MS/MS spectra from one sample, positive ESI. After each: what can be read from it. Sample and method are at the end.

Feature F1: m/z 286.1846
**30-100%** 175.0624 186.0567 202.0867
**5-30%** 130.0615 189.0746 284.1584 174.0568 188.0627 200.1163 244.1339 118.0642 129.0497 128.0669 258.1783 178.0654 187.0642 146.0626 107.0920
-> Reads as calcium adduct ion (CaC15H29NNa+). A better scan would help confirm this. RT 6.4 min.

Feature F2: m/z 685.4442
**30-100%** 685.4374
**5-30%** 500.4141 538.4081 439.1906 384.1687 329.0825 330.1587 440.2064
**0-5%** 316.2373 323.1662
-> Ion formula probably C42H63NaO4P+. This ion alone may not settle the call. RT 6.6 min.

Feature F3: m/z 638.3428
**30-100%** 509.1823 [C25H35O7P2+] 335.1786 279.1141 510.1819 [C24H34NO7P2+] 223.0506 453.1220 [C21H27O7P2+] 565.2393
**5-30%** 297.1205 271.2032 [C19H27O+] 175.0250 621.3005 310.3159 433.1490 [C19H31O7P2+] 147.1119 241.1965 [C18H25+] 406.3435 566.2495 [C28H42NO7P2+ (C5H12 lost)] 185.1337 [C14H17+] 205.0547 250.1810 [C15H24NO2+] 377.0822 255.2165 336.1746 210.0738 216.1495 622.3216 207.1464 241.0613 [C11H14O4P+] 295.1571 454.1170 [C20H26NO7P2+] 215.1431 [C15H19O+] 251.1901 224.0544 527.8144 280.1104 175.1093
-> Ion formula probably C33H54NO7P2+. This ion alone may not settle the call. RT 7.0 min.

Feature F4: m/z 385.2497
**30-100%** 273.1206 [C11H21N4S2+] 160.9964 385.2469 [C19H37N4S2+ (precursor)]
**5-30%** 102.0139 274.1223 118.9748 [C2H3N2S2+] 162.9939 161.9985 275.1237
**0-5%** 231.0998 214.1348
-> C19H37N4S2+; most likely C19H36N4S2 as [M+H]+. No structure assigned. RT 7.1 min.
Ranked candidates for C19H36N4S2 [M+H]+: 6-(dioctylamino)-1H-1,3,5-triazine-2,4-dithione, CCCCCCCCN(CCCCCCCC)c1nc(=S)[nH]c(=S)[nH]1 10%; 6-[bis(2-ethylhexyl)amino]-1H-1,3,5-triazine-2,4-dithione, CCCCC(CC)CN(CC(CC)CCCC)c1nc(=S)[nH]c(=S)[nH]1 6%; something else 84%

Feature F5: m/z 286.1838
**30-100%** 286.1830 [C18H24NO2+ (precursor)] 186.0543 [C11H8NO2+] 175.0629
**5-30%** 188.0718 [C11H10NO2+ (C7H14 lost)] 201.0734 189.0776 184.0774 [C12H10NO+] 284.3328 200.0765 174.0559 [C10H8NO2+] 270.8028 161.0538 160.0392 [C9H6NO2+] 146.0626 230.1151 [C14H16NO2+ (C4H8 lost)] 187.0763 [C12H11O2+ (C6H13N lost)]
**0-5%** 129.0714 [C10H9+] 212.1113 182.0508 147.0889 176.0662 148.0645 159.0650 284.1583 199.0896 202.0898 214.0774
-> Ion formula probably C18H24NO2+. A better scan would help confirm this. RT 7.3 min.

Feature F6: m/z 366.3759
**30-100%** 284.2960 [C18H38NO+ (C6H10 lost)]
**5-30%** 285.3020 88.0756 [C4H10NO+] 166.9908 340.9951
-> Likely N-cyclohexyloctadecanamide, CCCCCCCCCCCCCCCCCC(=O)NC1CCCCC1 or a close isomer (C24H47NO, [M+H]+). Likely class: Fatty Acyls. RT 7.3 min.
Ranked candidates for C24H47NO [M+H]+: N-cyclohexyloctadecanamide, CCCCCCCCCCCCCCCCCC(=O)NC1CCCCC1 77%; something else 23%

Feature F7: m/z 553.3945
**30-100%** 313.1805
**5-30%** 551.6275 550.6444 314.1876 298.3424 151.1520 551.3317 315.1924 553.4028 263.2060 [C14H31O2S+]
-> Ion formula probably C30H58NaO5S+. A better scan would help confirm this. RT 7.6 min.
Ranked candidates for C30H58O5S [M+Na]+: Didodecyl 3,3'-sulphinylbispropionate, CCCCCCCCCCCCOC(=O)CC[S+]([O-])CCC(=O)OCCCCCCCCCCCC 24%; something else 76%

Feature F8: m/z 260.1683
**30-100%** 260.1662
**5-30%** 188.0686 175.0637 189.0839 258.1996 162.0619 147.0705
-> Reads as calcium adduct ion (CaC15H26N+). A better scan would help confirm this. RT 8.1 min.

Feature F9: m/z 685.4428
**30-100%** 497.2589 402.9317 681.7181 537.3884 608.3999 609.3989 [C36H59NaO4P+ (C6H4 lost)] 439.1960 [C24H33NaO4P+] 554.3193 441.9468 519.3247 672.6620 496.2809
-> Likely Tris(2,4-di-tert-butylphenyl)phosphate, CC(C)(C)c1ccc(OP(=O)(Oc2ccc(C(C)(C)C)cc2C(C)(C)C)Oc2ccc(C(C)(C)C)cc2C(C)(C)C)c(C(C)(C)C)c1 (C42H63O4P, [M+Na]+). Likely class: Organic phosphoric acids and derivatives. This ion alone may not settle the call. RT 8.6 min.

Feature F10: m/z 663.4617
**30-100%** 495.2631 [C30H40O4P+] 551.3210 439.2030 [C26H32O4P+]
**5-30%** 440.2065 383.1385 [C22H24O4P+] 552.3268 607.3799 609.3749 384.1409 496.2663 561.0322 439.3299 [C26H48O3P+] 327.0738 608.3954 147.1114 214.9417 497.2642 441.2101 537.4178 553.3234 363.1604
-> Likely Tris(2,4-di-tert-butylphenyl)phosphate, CC(C)(C)c1ccc(OP(=O)(Oc2ccc(C(C)(C)C)cc2C(C)(C)C)Oc2ccc(C(C)(C)C)cc2C(C)(C)C)c(C(C)(C)C)c1 or a close isomer (C42H63O4P, [M+H]+). RT 8.6 min.
Ranked candidates for C42H63O4P [M+H]+: Tris(2,4-di-tert-butylphenyl)phosphate, CC(C)(C)c1ccc(OP(=O)(Oc2ccc(C(C)(C)C)cc2C(C)(C)C)Oc2ccc(C(C)(C)C)cc2C(C)(C)C)c(C(C)(C)C)c1 41%; something else 59%

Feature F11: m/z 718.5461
**30-100%** 577.5158 [C37H69O4+] 578.5177 [C36H68NO4+]
**5-30%** 282.2751 265.2503 [C18H33O+] 95.0880 339.2721 [C24H35O+] 81.0726 123.1308 705.4523 239.2332 165.1585 477.3042
-> Ion formula probably C39H77NO8P+. RT 8.6 min.

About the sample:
Organism or sample type: Pseudomonas aeruginosa
Instrument: microTOF LC
Study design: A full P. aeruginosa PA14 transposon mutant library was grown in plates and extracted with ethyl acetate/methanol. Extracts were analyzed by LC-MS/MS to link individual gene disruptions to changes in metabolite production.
Run details: strain: PA14; extract: ethyl acetate/methanol; genotype: transposon insertion mutant from library
Dataset: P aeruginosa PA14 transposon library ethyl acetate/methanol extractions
